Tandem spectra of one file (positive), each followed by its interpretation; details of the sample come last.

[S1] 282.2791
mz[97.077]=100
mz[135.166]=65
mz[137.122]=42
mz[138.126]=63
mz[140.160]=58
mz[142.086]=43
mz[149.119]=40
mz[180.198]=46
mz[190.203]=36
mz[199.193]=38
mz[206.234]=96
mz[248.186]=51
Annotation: Best ion formula, uncertain: C18H36NO+. This scan alone may not settle the call. Much of the strong signal is not assigned to this ion. RT 1264 s.

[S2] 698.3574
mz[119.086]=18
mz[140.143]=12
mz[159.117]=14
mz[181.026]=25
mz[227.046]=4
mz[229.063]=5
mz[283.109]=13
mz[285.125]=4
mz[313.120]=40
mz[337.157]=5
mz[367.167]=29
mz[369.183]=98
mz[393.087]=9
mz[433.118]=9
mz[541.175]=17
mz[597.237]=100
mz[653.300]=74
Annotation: Mass differences fit C2H7N to 653.300. Small ions: 159.117 C12H15+, 140.143 C9H18N+, 119.086 C9H11+. RT 1272 s.

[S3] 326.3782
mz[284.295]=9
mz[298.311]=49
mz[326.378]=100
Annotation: Best ion formula, uncertain: C22H48N+. This scan alone may not settle the call. RT 1276 s.

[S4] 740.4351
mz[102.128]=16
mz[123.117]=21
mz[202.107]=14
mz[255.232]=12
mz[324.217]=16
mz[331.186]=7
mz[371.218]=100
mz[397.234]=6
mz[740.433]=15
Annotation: Formula candidates: C35H67NO13P+, score 0.09. Small ions: 123.117 C9H15+, 102.128 C6H16N+. RT 1277 s.

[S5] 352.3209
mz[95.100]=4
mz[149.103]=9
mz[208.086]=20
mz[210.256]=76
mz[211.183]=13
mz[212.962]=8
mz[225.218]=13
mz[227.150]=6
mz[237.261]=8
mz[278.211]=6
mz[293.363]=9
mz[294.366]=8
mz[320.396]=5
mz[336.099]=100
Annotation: Ion formula C22H42NO2+; adduct and structure open. This scan alone may not settle the call. Much of the strong signal is not assigned to this ion. RT 1286 s.

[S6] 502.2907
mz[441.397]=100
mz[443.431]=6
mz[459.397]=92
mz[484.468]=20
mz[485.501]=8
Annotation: Best ion formula, uncertain: C23H46NNaO7P+. This scan alone may not settle the call. Much of the strong signal is not assigned to this ion. RT 1287 s.

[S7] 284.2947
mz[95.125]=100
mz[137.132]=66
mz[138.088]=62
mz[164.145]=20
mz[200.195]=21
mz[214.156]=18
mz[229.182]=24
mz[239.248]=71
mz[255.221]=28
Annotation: Ion formula C18H38NO+; adduct and structure open. Much of the strong signal is not assigned to this ion. RT 1291 s.

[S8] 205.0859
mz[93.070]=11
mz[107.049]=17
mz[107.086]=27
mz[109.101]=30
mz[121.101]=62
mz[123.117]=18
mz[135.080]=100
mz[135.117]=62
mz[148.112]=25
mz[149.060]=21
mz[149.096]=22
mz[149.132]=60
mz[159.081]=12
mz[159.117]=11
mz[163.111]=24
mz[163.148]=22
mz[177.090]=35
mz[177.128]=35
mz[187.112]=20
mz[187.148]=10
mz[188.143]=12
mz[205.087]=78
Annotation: Ion formula C12H13O3+; adduct and structure open. RT 1301 s.

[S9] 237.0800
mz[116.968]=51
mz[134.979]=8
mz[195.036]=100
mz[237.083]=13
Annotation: Reads as calcium adduct ion (CaC8H21O3S+). RT 1306 s.

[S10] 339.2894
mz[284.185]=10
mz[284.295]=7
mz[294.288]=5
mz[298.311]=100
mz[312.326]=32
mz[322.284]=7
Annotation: Ion formula C21H39O3+; adduct and structure open. This scan alone may not settle the call. Much of the strong signal is not assigned to this ion. RT 1307 s.

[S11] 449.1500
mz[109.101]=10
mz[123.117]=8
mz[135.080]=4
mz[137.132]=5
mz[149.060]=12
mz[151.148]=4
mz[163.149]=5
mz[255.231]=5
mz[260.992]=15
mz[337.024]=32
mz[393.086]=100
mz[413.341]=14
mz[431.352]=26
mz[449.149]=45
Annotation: Best ion formula, uncertain: C19H31O8P2+. This scan alone may not settle the call. RT 1313 s.
Possible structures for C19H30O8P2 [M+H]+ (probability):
CC(C)(C)c1ccc(OP2(=O)OCC3(COP(=O)(O)OC3)CO2)c(C(C)(C)C)c1 0.28
something else 0.72
Peak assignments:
m/z 109.101 C8H13+
m/z 123.117 C9H15+
m/z 135.080 C9H11O+
m/z 137.132 C10H17+
m/z 149.060 C9H9O2+
m/z 151.148 C11H19+
m/z 163.149 C12H19+
m/z 255.231 C16H31O2+
m/z 260.992 C5H11O8P2+
m/z 337.024 C11H15O8P2+
m/z 393.086 C15H23O8P2+
m/z 449.149 C19H31O8P2+ (precursor)

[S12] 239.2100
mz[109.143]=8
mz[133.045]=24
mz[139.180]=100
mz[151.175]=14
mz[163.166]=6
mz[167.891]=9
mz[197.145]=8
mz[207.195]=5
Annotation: Ion formula C14H27N2O+; adduct and structure open. This scan alone may not settle the call. RT 1316 s.

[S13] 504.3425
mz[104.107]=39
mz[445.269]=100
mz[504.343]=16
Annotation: Ion C24H52NNaO6P+, likely [M+Na]+ of C24H52NO6P; structure open. Likely class: Glycerophospholipids. RT 1334 s.
Peak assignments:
m/z 104.107 C5H14NO+
m/z 445.269 C21H43NaO6P+
m/z 504.343 C24H52NNaO6P+ (precursor)

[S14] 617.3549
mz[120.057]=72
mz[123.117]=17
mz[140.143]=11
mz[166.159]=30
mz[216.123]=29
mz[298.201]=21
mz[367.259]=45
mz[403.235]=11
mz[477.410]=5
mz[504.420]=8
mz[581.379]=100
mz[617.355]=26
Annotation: Mass differences fit HCl to 581.379. Small ions: 166.159 C11H20N+, 140.143 C9H18N+, 123.117 C9H15+. RT 1337 s.

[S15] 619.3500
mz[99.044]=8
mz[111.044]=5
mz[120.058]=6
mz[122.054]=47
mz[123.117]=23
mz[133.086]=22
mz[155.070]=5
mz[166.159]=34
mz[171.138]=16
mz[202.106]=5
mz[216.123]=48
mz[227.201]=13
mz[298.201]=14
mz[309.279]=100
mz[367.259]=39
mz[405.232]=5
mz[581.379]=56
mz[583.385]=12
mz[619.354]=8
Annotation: Small ions: 166.159 C11H20N+, 123.117 C9H15+. RT 1344 s.

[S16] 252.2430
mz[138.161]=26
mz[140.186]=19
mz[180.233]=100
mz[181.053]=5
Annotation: Ion formula C15H30N3+; adduct and structure open. This scan alone may not settle the call. Much of the strong signal is not assigned to this ion. RT 1349 s.

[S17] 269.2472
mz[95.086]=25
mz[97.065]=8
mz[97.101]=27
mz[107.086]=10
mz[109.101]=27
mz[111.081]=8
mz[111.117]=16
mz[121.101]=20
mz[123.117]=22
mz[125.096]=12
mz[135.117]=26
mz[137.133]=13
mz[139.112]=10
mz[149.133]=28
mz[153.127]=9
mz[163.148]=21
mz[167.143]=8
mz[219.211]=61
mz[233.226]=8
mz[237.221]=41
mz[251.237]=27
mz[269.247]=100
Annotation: Tentatively the lipid FA 16:1 methyl ester (C17H32O2, [M+H]+). RT 1349 s.
Peak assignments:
m/z 95.086 C7H11+
m/z 97.065 C6H9O+
m/z 97.101 C7H13+
m/z 107.086 C8H11+
m/z 109.101 C8H13+
m/z 111.081 C7H11O+
m/z 111.117 C8H15+
m/z 121.101 C9H13+
m/z 123.117 C9H15+
m/z 125.096 C8H13O+
m/z 135.117 C10H15+
m/z 137.133 C10H17+
m/z 139.112 C9H15O+
m/z 153.127 C10H17O+
m/z 167.143 C11H19O+
m/z 219.211 C16H27+
m/z 233.226 C17H29+
m/z 237.221 C16H29O+
m/z 251.237 C17H31O+
m/z 269.247 C17H33O2+ (precursor)

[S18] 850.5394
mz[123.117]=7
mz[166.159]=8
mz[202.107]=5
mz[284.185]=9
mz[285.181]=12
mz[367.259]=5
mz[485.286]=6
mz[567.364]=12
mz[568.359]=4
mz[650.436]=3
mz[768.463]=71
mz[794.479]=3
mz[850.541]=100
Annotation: Small ions: 166.159 C11H20N+, 123.117 C9H15+. RT 1357 s.

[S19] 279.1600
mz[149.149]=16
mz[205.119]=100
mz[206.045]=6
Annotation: Ion formula C16H23O4+; adduct and structure open. This scan alone may not settle the call. Much of the strong signal is not assigned to this ion. RT 1364 s.

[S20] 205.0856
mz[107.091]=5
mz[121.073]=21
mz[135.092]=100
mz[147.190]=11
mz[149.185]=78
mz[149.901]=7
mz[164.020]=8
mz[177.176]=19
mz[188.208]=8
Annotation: Best ion formula, uncertain: C12H13O3+. This scan alone may not settle the call. Much of the strong signal is not assigned to this ion. RT 1364 s.

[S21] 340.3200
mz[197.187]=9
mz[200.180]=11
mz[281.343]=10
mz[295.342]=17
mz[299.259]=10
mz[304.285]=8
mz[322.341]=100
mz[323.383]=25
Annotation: Ion formula C21H42NO2+; adduct and structure open. This scan alone may not settle the call. Much of the strong signal is not assigned to this ion. RT 1371 s.

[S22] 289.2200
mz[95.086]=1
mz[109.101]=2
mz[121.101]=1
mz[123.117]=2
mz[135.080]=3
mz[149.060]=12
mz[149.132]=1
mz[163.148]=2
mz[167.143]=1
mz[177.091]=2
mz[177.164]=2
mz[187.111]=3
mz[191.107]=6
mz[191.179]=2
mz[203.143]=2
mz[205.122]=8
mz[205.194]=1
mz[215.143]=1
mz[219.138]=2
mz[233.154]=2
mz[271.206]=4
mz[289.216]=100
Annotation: Not annotated. RT 1375 s.

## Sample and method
Source: Homo sapiens
MS platform: LTQ Orbitrap Velos
Preparation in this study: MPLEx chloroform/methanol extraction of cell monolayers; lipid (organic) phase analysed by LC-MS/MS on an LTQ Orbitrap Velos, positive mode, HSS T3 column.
Time: 48 h
Material: primary human airway epithelial cells
Treatment: icMERS-CoV infection
Method: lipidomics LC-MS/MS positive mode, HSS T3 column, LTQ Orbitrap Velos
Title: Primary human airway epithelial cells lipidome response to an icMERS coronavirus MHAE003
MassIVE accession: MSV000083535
